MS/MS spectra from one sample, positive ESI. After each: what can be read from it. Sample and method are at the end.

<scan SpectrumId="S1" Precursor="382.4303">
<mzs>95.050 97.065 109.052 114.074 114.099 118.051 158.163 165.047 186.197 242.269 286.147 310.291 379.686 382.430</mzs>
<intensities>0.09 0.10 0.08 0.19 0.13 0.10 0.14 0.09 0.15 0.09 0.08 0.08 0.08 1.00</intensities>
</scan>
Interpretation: Small ions: 95.050 C6H7O+. Retention time: 6.8 min.

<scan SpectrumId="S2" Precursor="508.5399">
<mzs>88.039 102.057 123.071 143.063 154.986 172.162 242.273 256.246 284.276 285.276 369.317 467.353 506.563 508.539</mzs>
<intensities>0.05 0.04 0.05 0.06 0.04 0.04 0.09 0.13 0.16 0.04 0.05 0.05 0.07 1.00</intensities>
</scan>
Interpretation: Small ions: 88.039 C3H6NO2+. Retention time: 6.3 min.

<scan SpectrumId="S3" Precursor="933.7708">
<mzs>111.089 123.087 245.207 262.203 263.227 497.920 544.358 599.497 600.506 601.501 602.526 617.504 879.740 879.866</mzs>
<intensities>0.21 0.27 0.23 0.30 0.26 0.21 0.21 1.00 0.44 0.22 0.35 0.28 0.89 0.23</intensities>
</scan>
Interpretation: Tentative composition C57H105O9+. Some main peaks are unassigned, so the spectrum may be mixed. Retention time: 6.2 min.

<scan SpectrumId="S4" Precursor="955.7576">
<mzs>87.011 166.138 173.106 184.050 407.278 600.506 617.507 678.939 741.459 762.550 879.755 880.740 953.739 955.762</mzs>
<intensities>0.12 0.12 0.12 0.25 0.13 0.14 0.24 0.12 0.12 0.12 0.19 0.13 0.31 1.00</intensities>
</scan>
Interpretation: Tentative composition C57H104NaO9+. A better scan would help confirm this. Retention time: 7.3 min.

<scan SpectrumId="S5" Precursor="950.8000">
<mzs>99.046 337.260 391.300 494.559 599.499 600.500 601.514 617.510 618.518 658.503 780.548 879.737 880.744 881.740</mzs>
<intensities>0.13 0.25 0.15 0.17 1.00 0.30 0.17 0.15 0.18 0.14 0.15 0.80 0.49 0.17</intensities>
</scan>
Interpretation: Tentative composition C57H108NO9+. Retention time: 6.8 min.

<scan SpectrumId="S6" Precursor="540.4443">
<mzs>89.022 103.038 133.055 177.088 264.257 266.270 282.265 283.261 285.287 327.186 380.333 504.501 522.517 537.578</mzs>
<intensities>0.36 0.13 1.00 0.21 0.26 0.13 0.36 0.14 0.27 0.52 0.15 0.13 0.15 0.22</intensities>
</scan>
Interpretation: Small ions: 103.038 C4H7O3+. Retention time: 6.3 min.

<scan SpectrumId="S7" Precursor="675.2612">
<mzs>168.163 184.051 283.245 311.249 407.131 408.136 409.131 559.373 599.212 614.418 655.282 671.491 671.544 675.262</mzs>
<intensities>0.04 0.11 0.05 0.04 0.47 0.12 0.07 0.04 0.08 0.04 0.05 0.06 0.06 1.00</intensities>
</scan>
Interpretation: Tentative composition C32H44NaO14+. Confidence 0.88. Retention time: 6.7 min.

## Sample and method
Organism: Homo sapiens
Mass spectrometer: maXis
Run details: material: sputum; method: C18 reversed-phase, positive ESI, maXis qTOF
Project: Cross Sectional CF Sputum Samples
